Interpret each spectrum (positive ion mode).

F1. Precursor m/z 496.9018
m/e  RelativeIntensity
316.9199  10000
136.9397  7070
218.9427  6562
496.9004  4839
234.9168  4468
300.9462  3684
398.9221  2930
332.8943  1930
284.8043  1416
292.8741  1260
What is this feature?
Reads as inorganic or metal-containing ion. Confidence 0.80. Retention 0.4 min.

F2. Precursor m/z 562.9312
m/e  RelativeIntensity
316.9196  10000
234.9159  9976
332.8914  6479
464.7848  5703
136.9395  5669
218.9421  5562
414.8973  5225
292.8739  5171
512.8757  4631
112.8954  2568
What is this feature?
Reads as inorganic or metal-containing ion. Confidence 0.80. Retention 0.4 min.

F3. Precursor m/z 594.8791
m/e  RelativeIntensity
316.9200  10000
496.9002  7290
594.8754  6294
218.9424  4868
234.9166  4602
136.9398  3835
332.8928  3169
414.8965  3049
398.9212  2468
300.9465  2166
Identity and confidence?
Reads as inorganic or metal-containing ion. Confidence 0.80. Retention 0.4 min.

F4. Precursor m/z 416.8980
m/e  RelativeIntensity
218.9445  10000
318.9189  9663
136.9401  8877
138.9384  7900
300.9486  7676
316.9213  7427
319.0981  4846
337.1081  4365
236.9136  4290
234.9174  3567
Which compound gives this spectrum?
Reads as inorganic or metal-containing ion. Confidence 0.80. Retention 0.4 min.

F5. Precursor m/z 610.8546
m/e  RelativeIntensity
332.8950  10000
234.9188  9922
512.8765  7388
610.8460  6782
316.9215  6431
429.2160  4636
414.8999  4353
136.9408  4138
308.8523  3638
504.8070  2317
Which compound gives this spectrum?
Reads as inorganic or metal-containing ion. Confidence 0.80. Retention 0.4 min.

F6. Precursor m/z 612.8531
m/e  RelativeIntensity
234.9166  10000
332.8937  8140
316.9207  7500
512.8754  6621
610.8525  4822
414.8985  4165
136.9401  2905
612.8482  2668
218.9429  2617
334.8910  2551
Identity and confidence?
Reads as inorganic or metal-containing ion. Confidence 0.80. Retention 0.5 min.

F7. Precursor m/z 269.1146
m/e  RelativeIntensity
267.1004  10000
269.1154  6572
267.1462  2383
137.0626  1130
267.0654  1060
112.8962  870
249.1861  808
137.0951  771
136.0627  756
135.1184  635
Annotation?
Ion formula probably C15H18NaO3+. Retention 0.5 min.

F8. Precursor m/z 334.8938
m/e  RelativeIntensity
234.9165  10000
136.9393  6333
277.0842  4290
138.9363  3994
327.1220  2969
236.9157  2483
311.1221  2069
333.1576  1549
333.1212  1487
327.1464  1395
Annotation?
Reads as inorganic or metal-containing ion. This scan alone may not settle the call. Confidence 0.50. Retention 0.5 min.

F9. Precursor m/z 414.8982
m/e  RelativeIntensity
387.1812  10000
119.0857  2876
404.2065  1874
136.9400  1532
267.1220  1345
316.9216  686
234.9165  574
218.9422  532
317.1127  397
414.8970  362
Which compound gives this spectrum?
Reads as inorganic or metal-containing ion. This scan alone may not settle the call. Confidence 0.61. Retention 0.5 min.

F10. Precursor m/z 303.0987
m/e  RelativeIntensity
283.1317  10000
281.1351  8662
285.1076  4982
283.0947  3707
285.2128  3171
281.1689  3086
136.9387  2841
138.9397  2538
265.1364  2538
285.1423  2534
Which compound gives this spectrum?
No confident match or formula. Retention 0.5 min.

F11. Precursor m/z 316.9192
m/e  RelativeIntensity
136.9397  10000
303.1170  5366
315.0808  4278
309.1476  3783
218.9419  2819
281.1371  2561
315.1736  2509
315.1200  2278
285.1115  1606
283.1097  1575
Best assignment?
Reads as salt cluster ion (C4H9O8PNaK2+). This scan alone may not settle the call. Confidence 0.81. Retention 0.5 min.

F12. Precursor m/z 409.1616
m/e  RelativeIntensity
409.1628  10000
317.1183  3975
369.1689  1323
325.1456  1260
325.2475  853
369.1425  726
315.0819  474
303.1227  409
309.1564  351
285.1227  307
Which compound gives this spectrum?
Ion formula probably C22H26NaO6+. Confidence 0.72. Retention 0.5 min.
Assigned peaks: 303.1227: C17H19O5+; 315.0819: C15H16NaO6+ (C7H10 lost); 317.1183: C21H17O3+ (CH9NaO3 lost); 409.1628: C22H26NaO6+ (precursor)

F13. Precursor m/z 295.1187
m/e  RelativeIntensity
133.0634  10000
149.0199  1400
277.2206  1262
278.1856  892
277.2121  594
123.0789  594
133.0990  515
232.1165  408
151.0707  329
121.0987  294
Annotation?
Ion formula probably C15H19O6+. This scan alone may not settle the call. Retention 0.6 min.

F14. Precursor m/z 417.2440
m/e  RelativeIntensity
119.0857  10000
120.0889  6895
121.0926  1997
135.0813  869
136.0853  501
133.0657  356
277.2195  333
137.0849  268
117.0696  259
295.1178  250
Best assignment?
Small ions: 135.0813 C9H11O+, 119.0857 C9H11+. Retention 0.6 min.

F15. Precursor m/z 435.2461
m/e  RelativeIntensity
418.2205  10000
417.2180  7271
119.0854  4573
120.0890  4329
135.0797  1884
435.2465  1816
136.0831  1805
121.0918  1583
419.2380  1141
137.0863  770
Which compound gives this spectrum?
Losses from the precursor: NH3 to 418.2205. Small ions: 119.0854 C9H11+. Retention 0.6 min.

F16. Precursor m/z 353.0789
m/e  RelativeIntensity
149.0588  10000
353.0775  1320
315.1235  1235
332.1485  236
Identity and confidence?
Ion formula probably C18H18KO5+. Another ion of the same compound would help confirm this. Confidence 0.66. Retention 0.6 min.
Assigned peaks: 149.0588: C9H9O2+; 353.0775: C18H18KO5+ (precursor)

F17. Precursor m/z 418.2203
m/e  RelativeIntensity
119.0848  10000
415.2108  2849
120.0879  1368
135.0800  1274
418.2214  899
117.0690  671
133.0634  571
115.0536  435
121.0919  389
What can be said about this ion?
Small ions: 119.0848 C9H11+, 117.0690 C9H9+. Retention 0.6 min.

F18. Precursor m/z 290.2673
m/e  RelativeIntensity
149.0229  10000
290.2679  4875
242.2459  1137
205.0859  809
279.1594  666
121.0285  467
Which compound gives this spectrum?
Ion formula C16H36NO3+; adduct and structure open. Retention 0.8 min.

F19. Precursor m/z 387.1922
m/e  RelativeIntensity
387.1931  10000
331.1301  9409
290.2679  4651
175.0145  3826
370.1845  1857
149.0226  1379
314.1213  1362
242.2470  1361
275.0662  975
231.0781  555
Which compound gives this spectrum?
Ion formula probably C21H27N2O5+. This scan alone may not settle the call. Confidence 0.65. Retention 0.8 min.
Assigned peaks: 149.0226: C8H5O3+; 275.0662: C13H11N2O5+; 331.1301: C17H19N2O5+ (C4H8 lost); 387.1931: C21H27N2O5+ (precursor)

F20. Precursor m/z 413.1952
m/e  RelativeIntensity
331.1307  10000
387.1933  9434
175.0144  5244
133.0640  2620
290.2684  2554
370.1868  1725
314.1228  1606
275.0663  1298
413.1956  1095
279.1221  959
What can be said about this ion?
Ion formula probably C24H29O6+. This scan alone may not settle the call. Much of the strong signal is not assigned to this ion. Retention 0.8 min.

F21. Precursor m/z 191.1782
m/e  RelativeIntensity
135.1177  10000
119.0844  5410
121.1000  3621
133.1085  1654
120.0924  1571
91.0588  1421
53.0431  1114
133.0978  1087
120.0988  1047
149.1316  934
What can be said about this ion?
Ion formula probably C14H23+. Another ion of the same compound would help confirm this. Retention 0.8 min.

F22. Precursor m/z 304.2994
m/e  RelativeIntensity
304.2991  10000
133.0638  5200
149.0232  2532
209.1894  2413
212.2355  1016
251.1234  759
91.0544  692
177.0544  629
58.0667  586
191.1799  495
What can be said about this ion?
Ion formula probably C21H38N+. This scan alone may not settle the call. Retention 0.9 min.

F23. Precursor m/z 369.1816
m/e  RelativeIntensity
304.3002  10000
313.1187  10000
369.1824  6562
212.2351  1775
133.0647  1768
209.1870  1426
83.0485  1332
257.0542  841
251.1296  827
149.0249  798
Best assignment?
Ion formula probably C21H25N2O4+. This scan alone may not settle the call. Retention 0.9 min.

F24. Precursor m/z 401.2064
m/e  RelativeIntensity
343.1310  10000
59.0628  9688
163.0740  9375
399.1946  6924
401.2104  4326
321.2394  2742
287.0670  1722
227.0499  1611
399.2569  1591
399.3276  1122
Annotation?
Losses from the precursor: HPO3 to 321.2394. Retention 0.9 min.

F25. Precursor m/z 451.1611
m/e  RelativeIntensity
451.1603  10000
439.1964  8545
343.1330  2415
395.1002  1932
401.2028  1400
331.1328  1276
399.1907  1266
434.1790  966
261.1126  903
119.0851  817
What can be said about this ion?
Losses from the precursor: C4H8 to 395.1002. Small ions: 119.0851 C9H11+. Retention 0.9 min.

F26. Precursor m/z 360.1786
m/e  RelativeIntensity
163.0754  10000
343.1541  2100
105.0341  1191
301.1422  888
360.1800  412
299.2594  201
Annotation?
[M+NH4]+ of C20H22O5; a weak lead is Di(propylene glycol) dibenzoate, CC(COCC(C)OC(=O)c1ccccc1)OC(=O)c1ccccc1 or something close to it. Confidence 0.58. Retention 0.9 min.
Assigned peaks: 105.0341: C7H5O+; 163.0754: C10H11O2+; 301.1422: C18H21O4+ (C2H5NO lost); 343.1541: C20H23O5+ (NH3 lost); 360.1800: C20H26NO5+ (precursor)
Candidates for C20H22O5 [M+NH4]+, with the chance of each: Di(propylene glycol) dibenzoate, CC(COCC(C)OC(=O)c1ccccc1)OC(=O)c1ccccc1 40%; 3-(3-benzoyloxypropoxy)propyl benzoate, O=C(OCCCOCCCOC(=O)c1ccccc1)c1ccccc1 8%; 2-(2-benzoyloxypropoxy)propyl benzoate, CC(COC(=O)c1ccccc1)OCC(C)OC(=O)c1ccccc1 4%; 2-(1-benzoyloxypropan-2-yloxy)propyl benzoate, CC(COC(=O)c1ccccc1)OC(C)COC(=O)c1ccccc1 3%; not listed 45%

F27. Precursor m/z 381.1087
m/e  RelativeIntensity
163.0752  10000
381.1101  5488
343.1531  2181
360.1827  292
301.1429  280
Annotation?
Ion formula probably C20H22KO5+. Another ion of the same compound would help confirm this. Confidence 0.79. Retention 0.9 min.
Assigned peaks: 163.0752: C10H11O2+; 381.1101: C20H22KO5+ (precursor)

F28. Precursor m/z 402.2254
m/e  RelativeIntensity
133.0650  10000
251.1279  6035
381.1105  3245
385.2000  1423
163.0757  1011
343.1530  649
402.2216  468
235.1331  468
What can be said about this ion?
Ion formula probably C23H32NO5+. Confidence 0.67. Retention 0.9 min.
Assigned peaks: 133.0650: C9H9O+; 163.0757: C10H11O2+; 235.1331: C14H19O3+; 251.1279: C14H19O4+; 343.1530: C20H23O5+ (C3H9N lost); 385.2000: C23H29O5+ (NH3 lost)

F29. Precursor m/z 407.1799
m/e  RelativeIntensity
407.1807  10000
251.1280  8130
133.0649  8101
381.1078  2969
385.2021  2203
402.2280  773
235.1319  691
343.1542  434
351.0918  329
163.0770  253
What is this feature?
Ion formula probably C23H28NaO5+. Another ion of the same compound would help confirm this. Confidence 0.52. Retention 0.9 min.
Assigned peaks: 133.0649: C9H9O+; 235.1319: C14H19O3+; 251.1280: C14H19O4+; 343.1542: C20H23O5+ (C3H5Na lost); 407.1807: C23H28NaO5+ (precursor)

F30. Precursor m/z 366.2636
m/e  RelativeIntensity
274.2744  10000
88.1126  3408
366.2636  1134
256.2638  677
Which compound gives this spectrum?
Ion formula probably C21H36NO4+. Retention 1.0 min.

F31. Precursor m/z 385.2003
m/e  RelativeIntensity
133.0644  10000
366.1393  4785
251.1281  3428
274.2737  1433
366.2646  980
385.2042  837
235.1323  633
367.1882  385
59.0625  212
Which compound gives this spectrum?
Ion C23H29O5+, likely [M+H]+ of C23H28O5; structure open. Confidence 0.82. Retention 1.0 min.
Assigned peaks: 133.0644: C9H9O+; 235.1323: C14H19O3+; 251.1281: C14H19O4+; 385.2042: C23H29O5+ (precursor)

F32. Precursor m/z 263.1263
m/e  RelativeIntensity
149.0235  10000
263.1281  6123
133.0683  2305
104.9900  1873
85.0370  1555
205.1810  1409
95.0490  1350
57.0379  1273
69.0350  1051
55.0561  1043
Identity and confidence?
Ion formula probably C15H19O4+. This scan alone may not settle the call. Confidence 0.77. Retention 1.0 min.
Assigned peaks: 95.0490: C6H7O+; 149.0235: C8H5O3+; 263.1281: C15H19O4+ (precursor)

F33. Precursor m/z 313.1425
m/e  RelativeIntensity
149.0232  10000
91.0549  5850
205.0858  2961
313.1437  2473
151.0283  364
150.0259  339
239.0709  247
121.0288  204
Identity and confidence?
Likely Benzyl butyl phthalate, CCCCOC(=O)c1ccccc1C(=O)OCc1ccccc1 or a close isomer (C19H20O4, [M+H]+). Likely class: Benzene and substituted derivatives. Confidence 0.81. Retention 1.0 min.
Assigned peaks: 91.0549: C7H7+; 149.0232: C8H5O3+; 205.0858: C12H13O3+; 313.1437: C19H21O4+ (precursor)
Candidates for C19H20O4 [M+H]+, with the chance of each: Benzyl butyl phthalate, CCCCOC(=O)c1ccccc1C(=O)OCc1ccccc1 45%; not listed 55%

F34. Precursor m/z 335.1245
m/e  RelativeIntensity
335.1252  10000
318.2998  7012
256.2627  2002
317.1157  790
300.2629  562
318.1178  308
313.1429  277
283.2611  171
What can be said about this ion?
Ion formula C19H20NaO4+; adduct and structure open. Another ion of the same compound would help confirm this. Retention 1.0 min.

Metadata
Sample origin: Mus musculus
Material: retinal tissue
Time: 1 year old
Genotype: Abca1/Abcg1 double knockout, rod specific
Title: Metabolomics Workbench ST000682 - GNPS - Retinal tissue knockout to study efflux of cholesterol (AGCA1/G1 double KO - TY and LysM cre) - part II
Repository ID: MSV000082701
